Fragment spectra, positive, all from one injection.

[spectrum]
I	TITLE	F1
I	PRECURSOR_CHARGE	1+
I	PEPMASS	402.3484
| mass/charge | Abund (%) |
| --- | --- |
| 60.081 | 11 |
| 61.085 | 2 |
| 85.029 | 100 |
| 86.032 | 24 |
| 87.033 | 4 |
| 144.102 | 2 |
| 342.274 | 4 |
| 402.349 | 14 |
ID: Tentative composition C23H46NO4+. What was isolated is the M+2 isotope of that ion. Estimated probability 0.84. RT = 6.7 min

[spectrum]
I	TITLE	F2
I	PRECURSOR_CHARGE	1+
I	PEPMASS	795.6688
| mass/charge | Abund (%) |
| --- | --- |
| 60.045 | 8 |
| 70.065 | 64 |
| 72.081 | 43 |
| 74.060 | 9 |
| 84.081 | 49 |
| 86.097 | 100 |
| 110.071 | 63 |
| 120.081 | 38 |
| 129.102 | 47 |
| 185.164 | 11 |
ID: Low-mass fragments fit 129.102 C6H13N2O+, 120.081 C8H10N+, 110.071 C5H8N3+, 86.097 C5H12N+, 84.081 C5H10N+, 74.060 C3H8NO+, 72.081 C4H10N+, 70.065 C4H8N+, 60.045 C2H6NO+. Often a marker: 120.081 (phenylalanine immonium), 110.071 (histidine immonium), 86.097 (leucine or isoleucine immonium); isomers are possible. No formula scored well. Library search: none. RT = 4.4 min

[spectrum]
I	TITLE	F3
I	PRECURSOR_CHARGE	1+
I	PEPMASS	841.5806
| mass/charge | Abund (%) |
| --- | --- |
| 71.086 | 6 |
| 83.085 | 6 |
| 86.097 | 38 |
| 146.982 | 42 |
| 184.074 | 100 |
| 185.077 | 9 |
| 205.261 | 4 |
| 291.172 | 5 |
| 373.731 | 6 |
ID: Low-mass fragments fit 86.097 C5H12N+, 83.085 C6H11+, 71.086 C5H11+. No formula scored well. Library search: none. RT = 8.9 min

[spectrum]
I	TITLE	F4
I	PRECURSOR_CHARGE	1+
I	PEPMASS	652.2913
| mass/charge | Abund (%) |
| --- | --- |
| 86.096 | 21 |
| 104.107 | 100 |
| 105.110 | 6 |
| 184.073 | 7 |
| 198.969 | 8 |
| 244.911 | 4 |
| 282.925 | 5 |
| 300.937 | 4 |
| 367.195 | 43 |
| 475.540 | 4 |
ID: Low-mass fragments fit 104.107 C5H14NO+, 86.096 C5H12N+. Often a marker: 104.107 (choline); isomers are possible. No formula scored well. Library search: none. RT = 6.0 min

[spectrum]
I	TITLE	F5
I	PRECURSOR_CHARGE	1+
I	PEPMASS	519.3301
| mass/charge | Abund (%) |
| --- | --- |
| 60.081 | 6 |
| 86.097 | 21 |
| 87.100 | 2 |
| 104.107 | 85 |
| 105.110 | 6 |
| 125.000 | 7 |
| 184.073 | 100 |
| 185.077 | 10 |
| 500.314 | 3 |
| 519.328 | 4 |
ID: Low-mass fragments fit 104.107 C5H14NO+, 86.097 C5H12N+, 60.081 C3H10N+. Often a marker: 104.107 (choline); isomers are possible. No formula scored well. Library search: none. RT = 5.7 min

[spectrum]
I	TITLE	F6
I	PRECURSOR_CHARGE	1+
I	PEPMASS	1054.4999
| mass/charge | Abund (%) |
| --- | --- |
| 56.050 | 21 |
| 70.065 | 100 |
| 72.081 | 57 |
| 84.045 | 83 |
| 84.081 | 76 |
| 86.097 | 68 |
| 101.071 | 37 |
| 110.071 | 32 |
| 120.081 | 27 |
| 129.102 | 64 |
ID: Low-mass fragments fit 129.102 C6H13N2O+, 120.081 C8H10N+, 110.071 C5H8N3+, 101.071 C4H9N2O+, 86.097 C5H12N+, 84.081 C5H10N+, 84.045 C4H6NO+, 72.081 C4H10N+, 70.065 C4H8N+, 56.050 C3H6N+. Often a marker: 120.081 (phenylalanine immonium), 110.071 (histidine immonium), 86.097 (leucine or isoleucine immonium); isomers are possible. No formula scored well. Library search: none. RT = 5.4 min

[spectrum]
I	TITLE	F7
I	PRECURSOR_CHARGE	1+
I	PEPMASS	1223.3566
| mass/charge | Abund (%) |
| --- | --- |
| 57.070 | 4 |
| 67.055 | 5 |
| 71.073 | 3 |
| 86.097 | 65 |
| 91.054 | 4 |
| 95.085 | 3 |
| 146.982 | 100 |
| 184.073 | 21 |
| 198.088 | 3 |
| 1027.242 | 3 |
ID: Low-mass fragments fit 86.097 C5H12N+, 67.055 C5H7+. No formula scored well. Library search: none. RT = 7.6 min

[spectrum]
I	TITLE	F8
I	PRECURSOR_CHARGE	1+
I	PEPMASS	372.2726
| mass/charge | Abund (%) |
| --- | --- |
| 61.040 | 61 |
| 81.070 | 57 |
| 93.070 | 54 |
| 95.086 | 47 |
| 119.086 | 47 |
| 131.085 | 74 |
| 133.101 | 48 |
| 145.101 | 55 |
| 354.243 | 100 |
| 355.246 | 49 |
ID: Low-mass fragments fit 145.101 C11H13+, 133.101 C10H13+, 131.085 C10H11+, 119.086 C9H11+, 95.086 C7H11+, 93.070 C7H9+, 81.070 C6H9+. No formula scored well. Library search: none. RT = 7.4 min

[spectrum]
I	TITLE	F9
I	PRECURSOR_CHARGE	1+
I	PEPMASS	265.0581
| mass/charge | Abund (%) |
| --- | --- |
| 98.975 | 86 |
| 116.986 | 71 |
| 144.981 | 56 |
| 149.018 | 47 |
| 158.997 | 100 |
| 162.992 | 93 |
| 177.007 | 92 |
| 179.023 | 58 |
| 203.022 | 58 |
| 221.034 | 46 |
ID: Likely calcium adduct ion: CaC6H15N3O6+. Estimated probability 0.59. RT = 0.4 min

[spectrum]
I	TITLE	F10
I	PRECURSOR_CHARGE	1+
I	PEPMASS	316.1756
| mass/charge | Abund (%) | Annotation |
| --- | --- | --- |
| 85.029 | 67 | C4H5O2+ |
| 102.091 | 100 | C5H12NO+ |
| 105.033 | 8 | C7H5O+ |
| 123.117 | 22 | C9H15+ |
| 137.060 | 42 | C8H9O2+ |
| 149.060 | 93 | C9H9O2+ |
| 150.063 | 12 |  |
| 232.929 | 26 |  |
| 250.940 | 9 |  |
| 316.175 | 49 | C15H26NO6+ (precursor) |
ID: A weak lead: CAR 8:2;O2, C15H25NO6, [M+H]+. Estimated probability 0.54. RT = 2.0 min

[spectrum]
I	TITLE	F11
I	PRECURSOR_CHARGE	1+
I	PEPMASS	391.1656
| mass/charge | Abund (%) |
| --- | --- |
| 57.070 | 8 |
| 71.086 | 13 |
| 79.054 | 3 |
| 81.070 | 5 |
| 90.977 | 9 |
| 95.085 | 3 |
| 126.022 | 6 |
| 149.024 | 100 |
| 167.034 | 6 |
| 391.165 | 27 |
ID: Low-mass fragments fit 81.070 C6H9+, 71.086 C5H11+, 57.070 C4H9+. Candidate ion formulas, none certain: C23H23N2O4+ (score 0.26, explains 87%). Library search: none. RT = 6.7 min

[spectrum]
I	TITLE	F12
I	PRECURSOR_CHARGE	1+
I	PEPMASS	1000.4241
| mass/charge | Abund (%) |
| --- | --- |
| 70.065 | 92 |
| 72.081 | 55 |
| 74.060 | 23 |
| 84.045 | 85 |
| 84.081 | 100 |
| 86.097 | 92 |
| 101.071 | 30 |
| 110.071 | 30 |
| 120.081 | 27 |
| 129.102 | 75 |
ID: Low-mass fragments fit 129.102 C6H13N2O+, 120.081 C8H10N+, 110.071 C5H8N3+, 101.071 C4H9N2O+, 86.097 C5H12N+, 84.081 C5H10N+, 84.045 C4H6NO+, 74.060 C3H8NO+, 72.081 C4H10N+, 70.065 C4H8N+. Often a marker: 120.081 (phenylalanine immonium), 110.071 (histidine immonium), 86.097 (leucine or isoleucine immonium); isomers are possible. No formula scored well. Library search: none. RT = 5.6 min

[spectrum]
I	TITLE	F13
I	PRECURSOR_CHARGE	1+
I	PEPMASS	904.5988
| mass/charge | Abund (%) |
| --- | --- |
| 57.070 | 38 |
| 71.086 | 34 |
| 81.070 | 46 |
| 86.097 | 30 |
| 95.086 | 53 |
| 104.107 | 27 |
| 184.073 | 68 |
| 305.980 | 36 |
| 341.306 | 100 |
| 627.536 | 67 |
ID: Low-mass fragments fit 104.107 C5H14NO+, 95.086 C7H11+, 86.097 C5H12N+, 81.070 C6H9+, 71.086 C5H11+, 57.070 C4H9+. Often a marker: 104.107 (choline); isomers are possible. No formula scored well. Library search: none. RT = 8.0 min

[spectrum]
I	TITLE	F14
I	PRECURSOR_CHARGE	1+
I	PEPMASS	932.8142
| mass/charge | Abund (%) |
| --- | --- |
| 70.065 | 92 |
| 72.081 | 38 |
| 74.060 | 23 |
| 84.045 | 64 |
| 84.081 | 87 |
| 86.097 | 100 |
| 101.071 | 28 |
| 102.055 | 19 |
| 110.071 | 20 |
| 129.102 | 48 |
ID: Low-mass fragments fit 129.102 C6H13N2O+, 110.071 C5H8N3+, 102.055 C4H8NO2+, 101.071 C4H9N2O+, 86.097 C5H12N+, 84.081 C5H10N+, 84.045 C4H6NO+, 74.060 C3H8NO+, 72.081 C4H10N+, 70.065 C4H8N+. Often a marker: 110.071 (histidine immonium), 86.097 (leucine or isoleucine immonium), 84.081 (lysine or pipecolate immonium); isomers are possible. No formula scored well. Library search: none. RT = 5.5 min

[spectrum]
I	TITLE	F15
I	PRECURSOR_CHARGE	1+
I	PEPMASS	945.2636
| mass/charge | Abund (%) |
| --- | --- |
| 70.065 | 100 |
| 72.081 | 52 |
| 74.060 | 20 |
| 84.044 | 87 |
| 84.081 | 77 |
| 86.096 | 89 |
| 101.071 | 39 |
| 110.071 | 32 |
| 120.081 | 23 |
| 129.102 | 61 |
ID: Low-mass fragments fit 129.102 C6H13N2O+, 120.081 C8H10N+, 110.071 C5H8N3+, 101.071 C4H9N2O+, 86.096 C5H12N+, 84.081 C5H10N+, 84.044 C4H6NO+, 74.060 C3H8NO+, 72.081 C4H10N+, 70.065 C4H8N+. Often a marker: 120.081 (phenylalanine immonium), 110.071 (histidine immonium), 86.096 (leucine or isoleucine immonium); isomers are possible. No formula scored well. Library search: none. RT = 5.4 min

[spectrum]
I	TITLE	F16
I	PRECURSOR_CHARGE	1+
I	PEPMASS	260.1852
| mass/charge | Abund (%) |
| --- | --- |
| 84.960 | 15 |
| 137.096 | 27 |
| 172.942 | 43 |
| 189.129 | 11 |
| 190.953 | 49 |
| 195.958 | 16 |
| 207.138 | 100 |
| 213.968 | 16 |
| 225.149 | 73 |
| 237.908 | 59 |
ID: Likely formula C13H22O4 ([M+NH4]+, ion C13H26NO4+). RT = 3.2 min
